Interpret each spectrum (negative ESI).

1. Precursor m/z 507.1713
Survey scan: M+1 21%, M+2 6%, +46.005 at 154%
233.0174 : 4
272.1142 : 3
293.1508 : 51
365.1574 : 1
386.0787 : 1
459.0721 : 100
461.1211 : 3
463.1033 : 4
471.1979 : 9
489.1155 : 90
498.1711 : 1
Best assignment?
Tentative composition C19H30F3O12-. This ion alone may not settle the call. Much of the strong signal is not assigned to this ion. Retention time: 29.2 min. Energy setting: 35.

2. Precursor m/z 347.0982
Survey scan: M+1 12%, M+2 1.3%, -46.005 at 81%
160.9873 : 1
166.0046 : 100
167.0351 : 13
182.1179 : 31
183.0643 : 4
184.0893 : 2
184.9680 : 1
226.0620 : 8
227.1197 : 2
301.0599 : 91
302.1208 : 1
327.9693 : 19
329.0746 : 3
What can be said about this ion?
Tentative composition C14H19O10-. This ion alone may not settle the call. Much of the strong signal is not assigned to this ion. Retention time: 29.2 min. Energy setting: 35.

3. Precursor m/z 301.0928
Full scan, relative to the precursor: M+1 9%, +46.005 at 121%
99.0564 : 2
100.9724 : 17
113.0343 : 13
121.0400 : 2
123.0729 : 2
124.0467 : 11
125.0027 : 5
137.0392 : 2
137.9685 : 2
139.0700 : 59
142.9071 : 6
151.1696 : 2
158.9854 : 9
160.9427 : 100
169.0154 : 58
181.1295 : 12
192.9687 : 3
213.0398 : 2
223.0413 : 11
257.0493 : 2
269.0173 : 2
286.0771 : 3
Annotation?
Tentative composition C13H17O8-. This scan alone may not settle the call. Much of the strong signal is not assigned to this ion. Retention time: 29.3 min. Energy setting: 35.

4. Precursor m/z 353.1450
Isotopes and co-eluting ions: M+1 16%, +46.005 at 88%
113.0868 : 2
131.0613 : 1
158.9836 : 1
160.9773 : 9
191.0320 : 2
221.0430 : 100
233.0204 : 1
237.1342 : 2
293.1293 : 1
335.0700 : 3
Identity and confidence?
Tentative composition C14H25O10-. This scan alone may not settle the call. Much of the strong signal is not assigned to this ion. Retention time: 29.3 min. Energy setting: 35.

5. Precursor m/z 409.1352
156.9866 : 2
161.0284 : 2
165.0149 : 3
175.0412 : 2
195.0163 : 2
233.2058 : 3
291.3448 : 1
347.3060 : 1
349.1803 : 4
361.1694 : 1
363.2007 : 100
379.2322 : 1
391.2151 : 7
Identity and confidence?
Tentative composition C16H25O12-. This ion alone may not settle the call. Much of the strong signal is not assigned to this ion. The spectrum may be mixed. Retention time: 29.3 min. Energy setting: 35.

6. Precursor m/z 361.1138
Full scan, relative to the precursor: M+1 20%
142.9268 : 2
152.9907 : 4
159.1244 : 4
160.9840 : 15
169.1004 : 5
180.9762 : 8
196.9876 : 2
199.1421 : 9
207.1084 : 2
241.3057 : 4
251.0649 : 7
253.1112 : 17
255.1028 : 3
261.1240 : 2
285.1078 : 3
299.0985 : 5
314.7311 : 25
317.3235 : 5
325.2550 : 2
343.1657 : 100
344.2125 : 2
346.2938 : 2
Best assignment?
Tentative composition C15H21O10-. This ion alone may not settle the call. Much of the strong signal is not assigned to this ion. Retention time: 29.4 min. Energy setting: 35.

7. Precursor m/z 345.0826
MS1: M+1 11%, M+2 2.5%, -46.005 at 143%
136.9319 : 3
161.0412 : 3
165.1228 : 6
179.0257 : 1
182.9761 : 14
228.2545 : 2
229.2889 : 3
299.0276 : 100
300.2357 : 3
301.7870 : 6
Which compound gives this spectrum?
Candidate ion formulas, none certain: C8H18N4O9P-, score 0.09. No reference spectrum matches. Retention time: 29.4 min. Energy setting: 35.

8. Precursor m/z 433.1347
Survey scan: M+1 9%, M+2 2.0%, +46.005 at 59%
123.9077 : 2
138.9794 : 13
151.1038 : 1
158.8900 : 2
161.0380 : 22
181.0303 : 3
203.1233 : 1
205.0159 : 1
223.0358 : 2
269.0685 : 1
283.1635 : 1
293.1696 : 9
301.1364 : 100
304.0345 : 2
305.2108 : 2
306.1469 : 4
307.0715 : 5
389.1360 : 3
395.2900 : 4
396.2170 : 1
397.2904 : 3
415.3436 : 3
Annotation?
Tentative composition C18H25O12-. This scan alone may not settle the call. Much of the strong signal is not assigned to this ion. Retention time: 29.4 min. Energy setting: 35.

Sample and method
Listed for the study as a whole: Petroselinum crispum, blank sample
Acquired on: LTQ-FT (Thermo Fisher Scientific)
Sample: treatment: greenhouse grown; organism: Petroselinum crispum; cultivar: Paramount; tissue: shoot
Dataset: LC-MS analysis of parsley
Accession: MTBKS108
